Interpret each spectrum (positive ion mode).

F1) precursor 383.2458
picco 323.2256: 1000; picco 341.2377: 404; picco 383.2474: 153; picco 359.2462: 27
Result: Mass differences fit C2H2O to 341.2377, C2H4O2 to 323.2256. Candidate ion formulas, none certain: C19H35N4O2S+ (score 0.08, explains 90%). Elutes at 189 s.

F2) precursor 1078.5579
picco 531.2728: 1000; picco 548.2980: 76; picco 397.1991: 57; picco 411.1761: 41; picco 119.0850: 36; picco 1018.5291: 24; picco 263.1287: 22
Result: Best ion formula, uncertain: C66H80NO12+. Another ion of the same compound would help confirm this. Some main peaks are unassigned, so the spectrum may be mixed. Elutes at 187 s.

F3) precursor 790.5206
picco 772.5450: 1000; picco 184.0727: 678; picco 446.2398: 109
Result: Best ion formula, uncertain: C41H77NO11P+. Elutes at 197 s.

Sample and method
Species: Rattus norvegicus
Feeding state: Fast
Time: 52 weeks of diet
Genotype: low capacity runner
Treatment: ad libitum feeding
Material: plasma
Method: reversed phase LC-QTOF
Title: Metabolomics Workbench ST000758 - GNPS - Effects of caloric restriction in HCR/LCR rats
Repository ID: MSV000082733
